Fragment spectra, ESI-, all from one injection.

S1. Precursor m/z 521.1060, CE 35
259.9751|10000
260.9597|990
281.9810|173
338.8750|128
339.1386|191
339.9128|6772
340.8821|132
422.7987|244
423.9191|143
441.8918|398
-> Reads as inorganic or metal-containing ion.

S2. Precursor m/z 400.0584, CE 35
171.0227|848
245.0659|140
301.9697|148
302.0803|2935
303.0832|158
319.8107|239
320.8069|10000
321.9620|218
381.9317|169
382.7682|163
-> Reads as inorganic or metal-containing ion.

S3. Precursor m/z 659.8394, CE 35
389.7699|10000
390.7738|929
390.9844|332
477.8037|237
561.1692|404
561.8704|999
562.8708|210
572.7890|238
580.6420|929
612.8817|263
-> Reads as inorganic or metal-containing ion.

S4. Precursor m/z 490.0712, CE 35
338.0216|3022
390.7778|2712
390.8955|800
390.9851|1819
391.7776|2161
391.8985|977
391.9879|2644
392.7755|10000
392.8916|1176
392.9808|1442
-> Reads as inorganic or metal-containing ion.

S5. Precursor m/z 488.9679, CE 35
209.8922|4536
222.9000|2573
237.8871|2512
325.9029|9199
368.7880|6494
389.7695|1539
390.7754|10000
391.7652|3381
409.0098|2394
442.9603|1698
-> Reads as inorganic or metal-containing ion.

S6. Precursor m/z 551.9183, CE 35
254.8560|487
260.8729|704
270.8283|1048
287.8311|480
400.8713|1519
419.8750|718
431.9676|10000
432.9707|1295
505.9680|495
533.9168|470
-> Reads as inorganic or metal-containing ion.

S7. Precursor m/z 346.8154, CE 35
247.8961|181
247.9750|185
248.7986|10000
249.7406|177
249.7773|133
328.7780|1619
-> Reads as inorganic or metal-containing ion.

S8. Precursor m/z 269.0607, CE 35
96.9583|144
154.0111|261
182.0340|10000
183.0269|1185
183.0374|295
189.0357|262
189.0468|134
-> Ion C11H13N2O4S-, likely [M-H]- of C11H14N2O4S; structure open. Likely class: Carboxylic acids and derivatives. A better scan would help confirm this.
Candidates for C11H14N2O4S [M-H]-, with the chance of each: 0.42 3-(Cystein-S-yl)paracetamol, CC(=O)Nc1ccc(O)c(SCC(N)C(=O)O)c1; 0.58 other
Peaks: m/z 182.0340 C7H6N2O4-•

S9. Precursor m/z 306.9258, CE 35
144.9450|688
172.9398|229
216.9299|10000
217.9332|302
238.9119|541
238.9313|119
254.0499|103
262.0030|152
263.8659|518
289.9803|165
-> Ion formula probably C9H5BrFO6-.
Candidates for C8H4BrFO4 [M+HCOO]-, with the chance of each: 0.14 2-bromo-5-fluoroterephthalic acid, O=C(O)c1cc(Br)c(C(=O)O)cc1F; 0.86 other
Peaks: m/z 216.9299 C7H3BrFO2-

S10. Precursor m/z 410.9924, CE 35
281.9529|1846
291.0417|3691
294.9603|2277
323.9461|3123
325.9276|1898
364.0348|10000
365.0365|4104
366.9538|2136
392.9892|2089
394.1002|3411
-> Reads as inorganic or metal-containing ion.

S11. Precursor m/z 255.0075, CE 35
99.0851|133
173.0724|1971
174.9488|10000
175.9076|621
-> Reads as inorganic or metal-containing ion.

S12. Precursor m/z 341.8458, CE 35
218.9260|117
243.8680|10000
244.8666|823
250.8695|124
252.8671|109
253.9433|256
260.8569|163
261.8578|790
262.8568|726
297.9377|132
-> Reads as inorganic or metal-containing ion.

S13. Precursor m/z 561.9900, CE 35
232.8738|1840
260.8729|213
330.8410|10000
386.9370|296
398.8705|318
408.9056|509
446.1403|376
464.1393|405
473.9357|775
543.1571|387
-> Reads as inorganic or metal-containing ion.

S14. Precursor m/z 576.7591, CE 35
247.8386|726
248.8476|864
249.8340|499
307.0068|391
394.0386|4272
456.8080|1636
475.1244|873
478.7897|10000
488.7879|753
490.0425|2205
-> Reads as inorganic or metal-containing ion.

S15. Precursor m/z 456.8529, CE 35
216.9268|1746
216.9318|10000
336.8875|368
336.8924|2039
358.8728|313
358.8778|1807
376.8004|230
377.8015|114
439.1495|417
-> Reads as inorganic or metal-containing ion.

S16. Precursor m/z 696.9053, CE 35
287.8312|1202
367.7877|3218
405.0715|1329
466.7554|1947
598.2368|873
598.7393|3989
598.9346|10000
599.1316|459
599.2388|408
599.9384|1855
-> Reads as inorganic or metal-containing ion.

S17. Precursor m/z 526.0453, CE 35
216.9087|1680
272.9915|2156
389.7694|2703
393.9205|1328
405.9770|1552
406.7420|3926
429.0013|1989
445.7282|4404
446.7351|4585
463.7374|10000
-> Reads as inorganic or metal-containing ion.

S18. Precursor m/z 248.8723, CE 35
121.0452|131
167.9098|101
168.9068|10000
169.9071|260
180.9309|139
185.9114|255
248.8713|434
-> Reads as inorganic or metal-containing ion.

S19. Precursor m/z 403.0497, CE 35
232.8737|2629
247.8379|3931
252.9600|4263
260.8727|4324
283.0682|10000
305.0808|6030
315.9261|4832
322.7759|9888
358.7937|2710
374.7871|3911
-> Reads as inorganic or metal-containing ion.

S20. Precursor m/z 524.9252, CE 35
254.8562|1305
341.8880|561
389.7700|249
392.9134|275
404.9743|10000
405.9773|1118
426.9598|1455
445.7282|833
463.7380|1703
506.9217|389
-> Reads as inorganic or metal-containing ion.

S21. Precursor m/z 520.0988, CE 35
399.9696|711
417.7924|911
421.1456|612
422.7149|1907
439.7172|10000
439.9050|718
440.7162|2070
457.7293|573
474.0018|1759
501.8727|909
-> Reads as inorganic or metal-containing ion.

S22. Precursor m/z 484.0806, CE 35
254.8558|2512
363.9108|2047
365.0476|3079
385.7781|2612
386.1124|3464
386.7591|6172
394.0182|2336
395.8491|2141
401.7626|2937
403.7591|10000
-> Reads as inorganic or metal-containing ion.

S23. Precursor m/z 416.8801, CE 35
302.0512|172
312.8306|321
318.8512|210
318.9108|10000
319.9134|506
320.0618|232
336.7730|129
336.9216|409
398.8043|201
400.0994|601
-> Reads as inorganic or metal-containing ion.

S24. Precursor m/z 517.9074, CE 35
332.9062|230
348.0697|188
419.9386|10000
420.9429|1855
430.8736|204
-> Reads as inorganic or metal-containing ion.

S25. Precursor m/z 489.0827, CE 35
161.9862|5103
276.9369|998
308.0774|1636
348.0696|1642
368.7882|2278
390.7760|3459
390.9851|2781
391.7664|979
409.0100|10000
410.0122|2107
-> Reads as inorganic or metal-containing ion.

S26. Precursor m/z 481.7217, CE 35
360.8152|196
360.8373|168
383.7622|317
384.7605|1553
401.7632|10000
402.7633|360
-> Reads as inorganic or metal-containing ion.

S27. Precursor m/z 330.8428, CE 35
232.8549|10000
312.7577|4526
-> Reads as inorganic or metal-containing ion.

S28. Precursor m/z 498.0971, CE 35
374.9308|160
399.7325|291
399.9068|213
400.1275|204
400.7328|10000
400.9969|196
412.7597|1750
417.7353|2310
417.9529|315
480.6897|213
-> Reads as inorganic or metal-containing ion.

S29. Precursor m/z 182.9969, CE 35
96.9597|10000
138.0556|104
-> Ion C4H7O6S-, likely [M-H]- of C4H8O6S; structure open.
Peaks: m/z 96.9597 HO4S-

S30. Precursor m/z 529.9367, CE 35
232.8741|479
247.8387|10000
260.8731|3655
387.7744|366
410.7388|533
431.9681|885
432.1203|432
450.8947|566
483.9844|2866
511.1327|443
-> Reads as inorganic or metal-containing ion.
